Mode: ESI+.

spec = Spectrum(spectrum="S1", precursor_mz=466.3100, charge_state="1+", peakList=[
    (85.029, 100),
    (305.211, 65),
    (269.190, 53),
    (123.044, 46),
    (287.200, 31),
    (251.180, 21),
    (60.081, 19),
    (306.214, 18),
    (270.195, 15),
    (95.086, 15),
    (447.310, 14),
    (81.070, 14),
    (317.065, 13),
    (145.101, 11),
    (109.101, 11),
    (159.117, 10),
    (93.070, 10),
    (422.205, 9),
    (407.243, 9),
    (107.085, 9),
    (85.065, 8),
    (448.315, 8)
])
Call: Tentative formulas, best first: C25H44N3O3S+, score 0.15. Small ions: 159.117 C12H15+, 145.101 C11H13+, 109.101 C8H13+, 107.085 C8H11+, 95.086 C7H11+, 93.070 C7H9+, 85.029 C4H5O2+, 81.070 C6H9+, 60.081 C3H10N+. Commonly read as 85.029 (the acylcarnitine marker), though other structures fit. Elutes at 4.1 min.

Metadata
Source: Mus musculus
Mass spectrometer: Q Exactive
Preparation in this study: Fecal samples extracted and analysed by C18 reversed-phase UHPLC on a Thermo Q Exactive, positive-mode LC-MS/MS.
Run details: material: feces; strain: C57BL/6N; time: day 4 of sleep disruption; medium: regular chow diet; latitude and longitude as deposited: 42.06 N, 87.67 W; treatment: sleep disruption; method: C18 RP UHPLC, Q Exactive, positive mode
Project: ONR MouseStudy
Tags: Sleep Disruption
